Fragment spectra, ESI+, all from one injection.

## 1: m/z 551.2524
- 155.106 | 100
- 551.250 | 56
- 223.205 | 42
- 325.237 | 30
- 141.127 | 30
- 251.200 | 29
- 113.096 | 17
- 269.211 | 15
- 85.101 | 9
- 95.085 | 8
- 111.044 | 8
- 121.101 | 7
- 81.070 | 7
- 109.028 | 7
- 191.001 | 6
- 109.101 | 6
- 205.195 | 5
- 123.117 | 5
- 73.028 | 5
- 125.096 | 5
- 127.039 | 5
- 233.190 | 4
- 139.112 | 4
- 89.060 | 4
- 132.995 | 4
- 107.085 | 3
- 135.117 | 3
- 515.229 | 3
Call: Formula candidates: C23H37F2N4O9+ 0.80; C25H43O11S+ 0.14. The first would be C23H36F2N4O9 as [M+H]+. If C23H37F2N4O9+: peaks explained: 223.205 C15H27O+, 155.106 C9H15O2+. Eluted at 540 s.

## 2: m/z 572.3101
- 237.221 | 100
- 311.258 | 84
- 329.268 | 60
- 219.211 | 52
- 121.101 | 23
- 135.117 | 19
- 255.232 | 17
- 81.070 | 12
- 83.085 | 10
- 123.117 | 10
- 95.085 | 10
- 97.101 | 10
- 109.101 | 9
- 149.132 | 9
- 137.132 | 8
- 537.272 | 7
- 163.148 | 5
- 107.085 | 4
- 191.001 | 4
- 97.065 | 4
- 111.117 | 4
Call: Fragments: 329.268 C19H37O4+, 311.258 C19H35O3+, 237.221 C16H29O+, 219.211 C16H27+. Probably SQMG 16:1, C25H46O11S, as [M+NH4]+. Eluted at 549 s.

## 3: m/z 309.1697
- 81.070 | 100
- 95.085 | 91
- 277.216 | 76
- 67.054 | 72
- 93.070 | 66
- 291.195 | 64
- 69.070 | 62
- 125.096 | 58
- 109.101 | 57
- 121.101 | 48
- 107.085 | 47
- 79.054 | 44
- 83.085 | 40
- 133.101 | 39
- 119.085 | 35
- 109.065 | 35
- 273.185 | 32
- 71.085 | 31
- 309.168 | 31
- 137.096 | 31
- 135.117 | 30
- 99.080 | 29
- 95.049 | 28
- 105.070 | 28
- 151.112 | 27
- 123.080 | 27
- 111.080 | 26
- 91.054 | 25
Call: Main product ions: 125.096 C8H13O+, 95.085 C7H11+, 93.070 C7H9+, 81.070 C6H9+, 69.070 C5H9+, 67.054 C5H7+. Tentative composition C17H25O5+. Eluted at 560 s.

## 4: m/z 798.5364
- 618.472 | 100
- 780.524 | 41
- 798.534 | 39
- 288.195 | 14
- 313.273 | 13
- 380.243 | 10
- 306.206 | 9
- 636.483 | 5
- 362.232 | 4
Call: Losses from the precursor: H2O to 780.524, C6H12O6 to 618.472. Tentative composition C43H76NO12+. Eluted at 561 s.

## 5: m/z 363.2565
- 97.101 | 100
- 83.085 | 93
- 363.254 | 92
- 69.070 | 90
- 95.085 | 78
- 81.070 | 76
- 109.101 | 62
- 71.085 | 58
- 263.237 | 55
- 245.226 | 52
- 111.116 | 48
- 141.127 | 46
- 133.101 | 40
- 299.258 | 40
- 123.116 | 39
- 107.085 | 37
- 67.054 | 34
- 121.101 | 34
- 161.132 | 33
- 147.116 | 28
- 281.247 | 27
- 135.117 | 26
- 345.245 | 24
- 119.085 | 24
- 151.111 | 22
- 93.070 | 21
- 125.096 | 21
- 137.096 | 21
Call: Losses from the precursor: H2O to 345.245. Formula candidates: C19H39O4S+ 0.71. The first would be C19H38O4S as [M+H]+. If C19H39O4S+: fragments: 109.101 C8H13+, 97.101 C7H13+, 95.085 C7H11+, 83.085 C6H11+, 81.070 C6H9+, 69.070 C5H9+. Eluted at 545 s.

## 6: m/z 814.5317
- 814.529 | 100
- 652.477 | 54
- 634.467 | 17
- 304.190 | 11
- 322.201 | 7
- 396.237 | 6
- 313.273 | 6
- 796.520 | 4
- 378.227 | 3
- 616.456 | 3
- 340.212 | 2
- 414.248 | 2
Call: Losses from the precursor: C6H10O5 to 652.477, C6H12O6 to 634.467. Main product ions: 652.477 C37H66NO8+, 634.467 C37H64NO7+. Tentative composition C43H76NO13+. Eluted at 537 s.

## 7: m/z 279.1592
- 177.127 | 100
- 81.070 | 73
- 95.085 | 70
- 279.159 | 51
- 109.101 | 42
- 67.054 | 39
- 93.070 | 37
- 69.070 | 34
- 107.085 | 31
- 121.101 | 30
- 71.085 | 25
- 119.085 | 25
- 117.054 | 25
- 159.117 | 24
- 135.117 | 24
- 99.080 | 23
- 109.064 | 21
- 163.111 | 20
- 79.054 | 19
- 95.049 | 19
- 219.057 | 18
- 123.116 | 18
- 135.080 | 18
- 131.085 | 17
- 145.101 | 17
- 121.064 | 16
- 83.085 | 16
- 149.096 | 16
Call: Composition C16H23O4+; not identified further. A better scan would help confirm this. Eluted at 537 s.

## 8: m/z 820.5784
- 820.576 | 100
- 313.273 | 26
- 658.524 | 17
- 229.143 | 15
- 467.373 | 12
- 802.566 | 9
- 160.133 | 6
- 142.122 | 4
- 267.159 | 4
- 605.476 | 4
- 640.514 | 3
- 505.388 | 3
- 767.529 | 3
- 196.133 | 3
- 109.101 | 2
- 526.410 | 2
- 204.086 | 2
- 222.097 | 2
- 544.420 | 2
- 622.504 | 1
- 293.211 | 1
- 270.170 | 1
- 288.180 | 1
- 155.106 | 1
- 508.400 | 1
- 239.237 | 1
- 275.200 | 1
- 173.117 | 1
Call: Losses from the precursor: H2O to 802.566, C6H10O5 to 658.524, C6H12O6 to 640.514. Fragments: 658.524 C37H72NO8+, 467.373 C28H51O5+, 313.273 C19H37O3+, 229.143 C12H21O4+. Tentatively the lipid Hex2Cer 31:1;O2 (C43H81NO13, [M+H]+). Eluted at 552 s.

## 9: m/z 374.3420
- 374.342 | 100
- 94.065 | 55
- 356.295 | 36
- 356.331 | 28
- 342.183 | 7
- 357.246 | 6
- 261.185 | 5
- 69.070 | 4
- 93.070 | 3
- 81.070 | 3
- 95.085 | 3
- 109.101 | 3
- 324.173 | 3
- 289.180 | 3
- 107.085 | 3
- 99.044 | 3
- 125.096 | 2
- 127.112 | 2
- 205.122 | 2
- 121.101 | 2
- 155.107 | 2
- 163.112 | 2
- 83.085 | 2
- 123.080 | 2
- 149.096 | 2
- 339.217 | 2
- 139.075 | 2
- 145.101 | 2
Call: Losses from the precursor: H2O to 356.331. Main product ions: 356.331 C25H42N+, 94.065 C6H8N+, 69.070 C5H9+. Tentative composition C25H44NO+. Eluted at 544 s.

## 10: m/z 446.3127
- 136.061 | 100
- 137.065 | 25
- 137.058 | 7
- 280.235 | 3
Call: Tentative composition C24H40N5O3+. Eluted at 542 s.
Ranked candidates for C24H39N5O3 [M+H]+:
- COC(=O)CCCCCCCCCCCCCCCCC(=O)Nc1ncnc2nc[nH]c12 (in silico) 0.11
- not listed 0.89

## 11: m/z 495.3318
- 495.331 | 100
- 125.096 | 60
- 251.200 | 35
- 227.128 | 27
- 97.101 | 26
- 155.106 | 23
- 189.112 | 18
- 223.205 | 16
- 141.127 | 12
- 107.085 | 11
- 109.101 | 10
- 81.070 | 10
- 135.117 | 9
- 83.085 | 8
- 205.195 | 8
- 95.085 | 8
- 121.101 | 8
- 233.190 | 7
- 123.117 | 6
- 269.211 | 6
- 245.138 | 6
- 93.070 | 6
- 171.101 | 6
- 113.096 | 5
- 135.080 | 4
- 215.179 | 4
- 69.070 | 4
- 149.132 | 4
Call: Tentative composition C28H47O7+. Eluted at 549 s.

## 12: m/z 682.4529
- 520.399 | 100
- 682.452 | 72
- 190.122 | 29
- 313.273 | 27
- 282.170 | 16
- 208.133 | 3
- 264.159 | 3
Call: Losses from the precursor: C6H10O5 to 520.399. Formula candidates: C37H64NO10+ 0.87. If C37H64NO10+: fragments: 520.399 C31H54NO5+, 313.273 C19H37O3+, 282.170 C15H24NO4+, 190.122 C12H16NO+. Eluted at 557 s.

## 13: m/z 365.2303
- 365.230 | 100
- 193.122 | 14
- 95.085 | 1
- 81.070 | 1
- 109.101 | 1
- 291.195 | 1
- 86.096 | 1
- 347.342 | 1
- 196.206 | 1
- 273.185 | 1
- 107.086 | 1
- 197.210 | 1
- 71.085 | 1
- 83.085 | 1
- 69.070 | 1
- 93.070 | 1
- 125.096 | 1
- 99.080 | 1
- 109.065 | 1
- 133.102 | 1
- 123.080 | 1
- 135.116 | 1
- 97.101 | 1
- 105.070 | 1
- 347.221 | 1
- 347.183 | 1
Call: Low-mass fragments fit 109.101 C8H13+, 107.086 C8H11+, 95.085 C7H11+, 86.096 C5H12N+, 81.070 C6H9+. Formula candidates: C19H34NaO5+ 0.11. Eluted at 560 s.

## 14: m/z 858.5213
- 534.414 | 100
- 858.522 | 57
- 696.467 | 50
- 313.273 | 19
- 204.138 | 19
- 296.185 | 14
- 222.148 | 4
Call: Losses from the precursor: C6H10O5 to 696.467, C12H20O10 to 534.414. Eluted at 533 s.

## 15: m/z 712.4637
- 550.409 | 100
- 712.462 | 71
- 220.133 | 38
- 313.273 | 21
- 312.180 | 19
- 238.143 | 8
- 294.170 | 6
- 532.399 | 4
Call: Losses from the precursor: C6H10O5 to 550.409. Formula candidates: C38H66NO11+ 0.84. If C38H66NO11+: fragments: 550.409 C32H56NO6+, 220.133 C13H18NO2+. Eluted at 536 s.

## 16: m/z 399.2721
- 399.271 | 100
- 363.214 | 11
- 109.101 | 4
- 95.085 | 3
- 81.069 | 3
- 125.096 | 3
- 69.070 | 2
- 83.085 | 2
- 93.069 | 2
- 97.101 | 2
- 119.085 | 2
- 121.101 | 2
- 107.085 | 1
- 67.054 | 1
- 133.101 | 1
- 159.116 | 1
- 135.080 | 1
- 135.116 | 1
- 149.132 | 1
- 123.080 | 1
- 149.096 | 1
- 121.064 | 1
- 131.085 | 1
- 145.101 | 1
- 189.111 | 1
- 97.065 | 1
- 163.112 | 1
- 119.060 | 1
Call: Low-mass fragments fit 125.096 C8H13O+, 109.101 C8H13+, 95.085 C7H11+, 81.069 C6H9+, 69.070 C5H9+. Eluted at 541 s.

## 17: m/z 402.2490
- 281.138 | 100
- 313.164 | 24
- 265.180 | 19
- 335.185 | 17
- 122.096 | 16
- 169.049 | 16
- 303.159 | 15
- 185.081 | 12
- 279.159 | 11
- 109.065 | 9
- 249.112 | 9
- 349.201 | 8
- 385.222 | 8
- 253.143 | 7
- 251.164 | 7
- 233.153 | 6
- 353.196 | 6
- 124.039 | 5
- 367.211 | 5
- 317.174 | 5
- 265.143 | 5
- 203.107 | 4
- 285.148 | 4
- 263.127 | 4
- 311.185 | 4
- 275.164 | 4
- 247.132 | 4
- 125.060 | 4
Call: Assigned ions: 335.185 C19H27O5+, 313.164 C16H25O6+, 303.159 C18H23O4+, 265.180 C16H25O3+, 185.081 C9H13O4+, 169.049 C8H9O4+. C20H36NO7+; most likely C20H32O7 as [M+NH4]+. No structure assigned. Eluted at 559 s.

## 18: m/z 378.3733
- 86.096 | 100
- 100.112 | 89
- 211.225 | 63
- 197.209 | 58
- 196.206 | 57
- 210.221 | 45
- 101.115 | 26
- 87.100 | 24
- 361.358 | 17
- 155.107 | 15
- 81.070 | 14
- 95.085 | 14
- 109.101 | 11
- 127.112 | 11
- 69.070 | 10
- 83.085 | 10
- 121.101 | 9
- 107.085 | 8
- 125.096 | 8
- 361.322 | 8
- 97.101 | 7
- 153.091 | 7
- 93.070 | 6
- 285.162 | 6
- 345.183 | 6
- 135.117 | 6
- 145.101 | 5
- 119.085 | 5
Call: Fragment formulas: 210.221 C14H28N+, 196.206 C13H26N+, 100.112 C6H14N+, 95.085 C7H11+, 86.096 C5H12N+, 81.070 C6H9+. Tentative composition C25H48NO+. Eluted at 546 s.

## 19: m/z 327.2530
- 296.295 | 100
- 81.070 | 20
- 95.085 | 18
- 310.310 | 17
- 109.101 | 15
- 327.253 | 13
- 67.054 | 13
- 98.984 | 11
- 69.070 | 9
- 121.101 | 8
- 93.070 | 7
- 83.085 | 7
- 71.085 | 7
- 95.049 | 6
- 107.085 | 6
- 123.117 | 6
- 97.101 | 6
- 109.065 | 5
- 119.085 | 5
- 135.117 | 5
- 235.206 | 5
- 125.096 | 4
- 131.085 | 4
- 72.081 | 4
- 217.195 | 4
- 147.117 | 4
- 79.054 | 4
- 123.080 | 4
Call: Peaks explained: 95.085 C7H11+, 81.070 C6H9+. C19H35O4+; most likely C19H34O4 as [M+H]+. No structure assigned. Eluted at 531 s.

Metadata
Acquired on: Orbitrap Fusion Lumos
Material: algal extract
Method: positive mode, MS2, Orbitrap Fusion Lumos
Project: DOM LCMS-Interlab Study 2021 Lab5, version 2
